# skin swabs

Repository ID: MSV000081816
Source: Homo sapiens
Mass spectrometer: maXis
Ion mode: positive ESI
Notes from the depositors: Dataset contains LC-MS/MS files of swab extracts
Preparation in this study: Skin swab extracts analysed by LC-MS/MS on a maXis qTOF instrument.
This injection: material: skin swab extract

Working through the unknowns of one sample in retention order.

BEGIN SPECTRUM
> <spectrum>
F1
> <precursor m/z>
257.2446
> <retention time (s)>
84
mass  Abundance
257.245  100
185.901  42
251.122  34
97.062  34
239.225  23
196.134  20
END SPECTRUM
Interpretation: Ion formula probably C16H33O2+. A better scan would help confirm this. Some main peaks are unassigned, so the spectrum may be mixed.

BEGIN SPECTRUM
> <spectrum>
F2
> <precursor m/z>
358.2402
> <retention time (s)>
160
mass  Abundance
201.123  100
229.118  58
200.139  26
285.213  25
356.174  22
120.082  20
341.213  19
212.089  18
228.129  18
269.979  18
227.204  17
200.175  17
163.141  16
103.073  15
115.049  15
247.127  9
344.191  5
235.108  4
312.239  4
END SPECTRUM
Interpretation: Losses from the precursor: NH3 to 341.213. Low-mass fragments fit 115.049 C4H7N2O2+. Formula: undetermined. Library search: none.

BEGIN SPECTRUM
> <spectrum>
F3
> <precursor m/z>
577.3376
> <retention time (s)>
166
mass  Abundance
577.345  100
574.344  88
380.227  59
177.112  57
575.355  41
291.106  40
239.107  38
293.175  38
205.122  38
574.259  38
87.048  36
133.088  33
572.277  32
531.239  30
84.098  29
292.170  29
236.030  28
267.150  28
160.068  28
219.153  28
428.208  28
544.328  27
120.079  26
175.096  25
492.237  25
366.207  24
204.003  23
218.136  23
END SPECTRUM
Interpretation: Formula: undetermined. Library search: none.

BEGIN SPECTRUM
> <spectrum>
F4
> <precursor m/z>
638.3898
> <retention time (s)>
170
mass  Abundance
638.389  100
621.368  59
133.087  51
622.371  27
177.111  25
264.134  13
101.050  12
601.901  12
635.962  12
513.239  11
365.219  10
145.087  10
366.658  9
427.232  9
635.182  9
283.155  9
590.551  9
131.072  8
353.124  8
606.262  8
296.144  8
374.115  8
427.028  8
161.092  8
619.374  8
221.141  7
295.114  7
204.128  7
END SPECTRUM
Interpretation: Losses from the precursor: NH3 to 621.368. Candidate ion formulas, none certain: C34H56NO10+, score 0.08. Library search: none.

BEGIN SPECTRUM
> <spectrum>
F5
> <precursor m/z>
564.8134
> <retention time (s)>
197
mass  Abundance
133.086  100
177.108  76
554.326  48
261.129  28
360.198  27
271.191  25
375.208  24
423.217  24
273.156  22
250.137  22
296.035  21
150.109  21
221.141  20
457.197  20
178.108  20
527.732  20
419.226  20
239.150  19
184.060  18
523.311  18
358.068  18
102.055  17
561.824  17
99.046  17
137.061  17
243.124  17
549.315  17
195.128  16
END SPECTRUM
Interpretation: Low-mass fragments fit 102.055 C4H8NO2+, 99.046 C5H7O2+. Formula: undetermined. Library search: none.

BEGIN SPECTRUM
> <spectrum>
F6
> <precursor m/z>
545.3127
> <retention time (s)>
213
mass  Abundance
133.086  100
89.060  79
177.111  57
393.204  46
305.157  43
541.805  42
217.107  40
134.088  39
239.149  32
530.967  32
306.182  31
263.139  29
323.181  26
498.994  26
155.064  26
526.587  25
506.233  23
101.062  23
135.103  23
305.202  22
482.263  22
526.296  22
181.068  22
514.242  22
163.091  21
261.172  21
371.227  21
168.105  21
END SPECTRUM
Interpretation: Low-mass fragments fit 89.060 C4H9O2+. Formula: undetermined. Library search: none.

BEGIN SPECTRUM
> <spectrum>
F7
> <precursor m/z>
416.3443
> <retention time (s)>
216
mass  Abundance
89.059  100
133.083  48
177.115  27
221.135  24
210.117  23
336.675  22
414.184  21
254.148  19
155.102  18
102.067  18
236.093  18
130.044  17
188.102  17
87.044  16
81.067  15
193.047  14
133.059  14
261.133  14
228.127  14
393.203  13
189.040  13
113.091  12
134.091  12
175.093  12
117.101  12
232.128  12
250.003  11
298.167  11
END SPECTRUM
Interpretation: Low-mass fragments fit 117.101 C5H13N2O+, 89.059 C4H9O2+, 87.044 C4H7O2+. Formula: undetermined. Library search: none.

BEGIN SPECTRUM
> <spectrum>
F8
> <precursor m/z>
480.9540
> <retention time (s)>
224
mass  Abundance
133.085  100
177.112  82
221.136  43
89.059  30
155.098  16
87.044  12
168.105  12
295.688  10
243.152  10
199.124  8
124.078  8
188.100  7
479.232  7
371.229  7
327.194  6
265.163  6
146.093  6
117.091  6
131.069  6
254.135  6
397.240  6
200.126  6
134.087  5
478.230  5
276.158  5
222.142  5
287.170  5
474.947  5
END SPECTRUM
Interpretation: Low-mass fragments fit 89.059 C4H9O2+, 87.044 C4H7O2+. Formula: undetermined. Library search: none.
